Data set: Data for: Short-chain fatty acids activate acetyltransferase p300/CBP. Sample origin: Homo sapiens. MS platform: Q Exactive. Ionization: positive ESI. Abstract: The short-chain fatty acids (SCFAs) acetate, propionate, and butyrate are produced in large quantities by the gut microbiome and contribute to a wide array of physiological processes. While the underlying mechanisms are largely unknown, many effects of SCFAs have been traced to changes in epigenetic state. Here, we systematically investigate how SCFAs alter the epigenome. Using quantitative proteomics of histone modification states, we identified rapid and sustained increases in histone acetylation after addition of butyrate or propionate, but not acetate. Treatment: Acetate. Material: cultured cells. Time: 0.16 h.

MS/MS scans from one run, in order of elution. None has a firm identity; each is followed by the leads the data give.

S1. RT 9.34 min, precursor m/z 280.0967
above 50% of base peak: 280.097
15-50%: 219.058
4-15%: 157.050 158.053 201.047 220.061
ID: Ion formula probably C18H16OP+. What was isolated is the M+1 isotope of that ion.

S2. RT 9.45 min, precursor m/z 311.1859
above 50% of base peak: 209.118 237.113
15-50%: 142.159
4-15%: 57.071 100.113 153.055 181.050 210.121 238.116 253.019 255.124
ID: C17H27O5+; most likely C17H26O5 as [M+H]+. No structure assigned. Confidence 0.81.
Annotated peaks: 255.124 C13H19O5+; 237.113 C13H17O4+; 209.118 C12H17O3+; 181.050 C9H9O4+; 153.055 C8H9O3+; 57.071 C4H9+

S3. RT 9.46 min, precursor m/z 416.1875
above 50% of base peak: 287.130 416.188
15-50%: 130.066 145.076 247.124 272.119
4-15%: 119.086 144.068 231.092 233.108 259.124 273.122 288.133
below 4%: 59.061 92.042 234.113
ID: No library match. Formula candidates: C27H22N5+ (76% of fragment height). Low-mass fragments fit 145.076 C9H9N2+, 130.066 C9H8N+, 119.086 C9H11+.

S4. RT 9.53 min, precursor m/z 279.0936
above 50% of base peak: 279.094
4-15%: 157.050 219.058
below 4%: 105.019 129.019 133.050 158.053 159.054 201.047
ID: Ion formula probably C18H16OP+.

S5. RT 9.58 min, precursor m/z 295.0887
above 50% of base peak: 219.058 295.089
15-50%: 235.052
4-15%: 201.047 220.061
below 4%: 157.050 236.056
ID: [M+H]+ of C18H15O2P, probably O=P(Oc1ccccc1)(c1ccccc1)c1ccccc1. Class: Benzene and substituted derivatives. Confidence 0.74.
Annotated peaks: 295.089 C18H16O2P+ precursor; 219.058 C12H12O2P+
Possible structures for C18H15O2P [M+H]+ (probability): O=P(Oc1ccccc1)(c1ccccc1)c1ccccc1 74%; not listed 26%

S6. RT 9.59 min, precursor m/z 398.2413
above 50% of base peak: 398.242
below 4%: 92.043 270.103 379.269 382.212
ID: Ion formula probably C21H33N3NaO3+. This ion alone may not settle the call.

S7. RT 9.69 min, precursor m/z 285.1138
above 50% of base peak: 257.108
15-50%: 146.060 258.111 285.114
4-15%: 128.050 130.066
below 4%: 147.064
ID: Ion formula probably C18H13N4+.

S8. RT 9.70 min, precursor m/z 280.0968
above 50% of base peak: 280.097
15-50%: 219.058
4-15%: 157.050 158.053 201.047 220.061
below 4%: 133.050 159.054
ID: Ion formula probably C18H16OP+. What was isolated is the M+1 isotope of that ion.

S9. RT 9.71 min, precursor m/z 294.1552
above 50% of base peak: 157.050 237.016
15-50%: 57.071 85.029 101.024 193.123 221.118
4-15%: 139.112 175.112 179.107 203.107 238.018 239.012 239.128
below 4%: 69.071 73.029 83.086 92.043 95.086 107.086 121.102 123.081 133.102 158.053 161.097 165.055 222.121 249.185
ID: C12H24NO7+; most likely C12H20O7 as [M+NH4]+. No structure assigned. Confidence 0.72.
Annotated peaks: 179.107 C11H15O2+; 139.112 C9H15O+; 101.024 C4H5O3+; 85.029 C4H5O2+; 57.071 C4H9+
Possible structures for C12H20O7 [M+NH4]+ (probability): Triethyl citrate, CCOC(=O)CC(O)(CC(=O)OCC)C(=O)OCC 45%; not listed 55%

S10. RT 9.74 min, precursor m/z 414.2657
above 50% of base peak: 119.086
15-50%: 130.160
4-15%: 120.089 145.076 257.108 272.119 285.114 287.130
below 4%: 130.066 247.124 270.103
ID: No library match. Formula: undetermined. Low-mass fragments fit 130.160 C8H20N+, 119.086 C9H11+.

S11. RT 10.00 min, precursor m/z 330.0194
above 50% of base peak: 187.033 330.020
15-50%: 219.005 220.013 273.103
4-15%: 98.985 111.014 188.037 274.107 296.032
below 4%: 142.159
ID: Ion formula probably C15H12N3S3+. Confidence 0.66.
Annotated peaks: 330.020 C15H12N3S3+ precursor; 296.032 C15H10N3S2+; 220.013 C10H8N2S2+•; 219.005 C10H7N2S2+; 187.033 C10H7N2S+

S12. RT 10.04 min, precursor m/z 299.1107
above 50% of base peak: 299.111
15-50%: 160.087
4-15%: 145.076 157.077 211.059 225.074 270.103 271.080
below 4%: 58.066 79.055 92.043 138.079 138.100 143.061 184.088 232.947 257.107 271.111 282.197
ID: [M+Na]+ of C12H20O7, probably Triethyl citrate, CCOC(=O)CC(O)(CC(=O)OCC)C(=O)OCC. Confidence 0.84.
Annotated peaks: 299.111 C12H20NaO7+ precursor; 271.080 C10H16NaO7+; 225.074 C9H14NaO5+; 211.059 C8H12NaO5+; 79.055 C6H7+
Possible structures for C12H20O7 [M+Na]+ (probability): Triethyl citrate, CCOC(=O)CC(O)(CC(=O)OCC)C(=O)OCC 84%; not listed 16%

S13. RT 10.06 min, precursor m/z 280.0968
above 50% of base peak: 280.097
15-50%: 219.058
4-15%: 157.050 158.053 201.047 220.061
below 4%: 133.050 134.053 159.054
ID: Ion formula probably C18H16OP+. What was isolated is the M+1 isotope of that ion.

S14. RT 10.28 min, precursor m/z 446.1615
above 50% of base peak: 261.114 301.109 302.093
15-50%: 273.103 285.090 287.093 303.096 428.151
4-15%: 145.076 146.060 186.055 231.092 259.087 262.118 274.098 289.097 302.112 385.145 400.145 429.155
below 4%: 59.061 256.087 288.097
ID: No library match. Formula candidates: C19H24N7O4S+ (87% of fragment height). Neutral losses: H2O to 428.151. Low-mass fragments fit 145.076 C9H9N2+.

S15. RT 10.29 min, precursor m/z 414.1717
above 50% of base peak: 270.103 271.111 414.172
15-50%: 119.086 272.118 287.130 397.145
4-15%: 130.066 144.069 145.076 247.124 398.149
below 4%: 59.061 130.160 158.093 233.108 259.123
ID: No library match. Formula: undetermined. Neutral losses: NH3 to 397.145. Low-mass fragments fit 145.076 C9H9N2+, 130.066 C9H8N+, 119.086 C9H11+.

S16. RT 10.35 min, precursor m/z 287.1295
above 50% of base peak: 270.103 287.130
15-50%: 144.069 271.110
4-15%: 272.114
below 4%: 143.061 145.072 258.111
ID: Ion formula probably C18H15N4+. Confidence 0.67.
Annotated peaks: 287.130 C18H15N4+ precursor; 270.103 C18H12N3+; 144.069 C9H8N2+•
Possible structures for C18H14N4 [M+H]+ (probability): Nc1ccc(-c2ccc(N)c3cccnc23)c2ncccc12 (in silico) 11%; not listed 89%

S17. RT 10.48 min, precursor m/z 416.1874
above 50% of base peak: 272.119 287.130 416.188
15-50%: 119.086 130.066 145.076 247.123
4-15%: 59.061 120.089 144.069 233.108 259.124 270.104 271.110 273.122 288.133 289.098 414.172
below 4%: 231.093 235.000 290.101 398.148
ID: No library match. Formula: undetermined. Low-mass fragments fit 145.076 C9H9N2+, 130.066 C9H8N+, 119.086 C9H11+.

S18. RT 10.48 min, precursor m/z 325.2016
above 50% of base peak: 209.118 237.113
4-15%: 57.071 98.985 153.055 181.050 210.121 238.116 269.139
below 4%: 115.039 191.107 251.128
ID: C18H29O5+; most likely C18H28O5 as [M+H]+. No structure assigned. Confidence 0.82.
Annotated peaks: 269.139 C14H21O5+; 237.113 C13H17O4+; 209.118 C12H17O3+; 181.050 C9H9O4+; 153.055 C8H9O3+; 57.071 C4H9+

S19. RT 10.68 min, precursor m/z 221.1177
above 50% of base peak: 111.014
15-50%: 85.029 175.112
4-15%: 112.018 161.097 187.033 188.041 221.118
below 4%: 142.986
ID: C13H17O3+; most likely C13H16O3 as [M+H]+. No structure assigned.
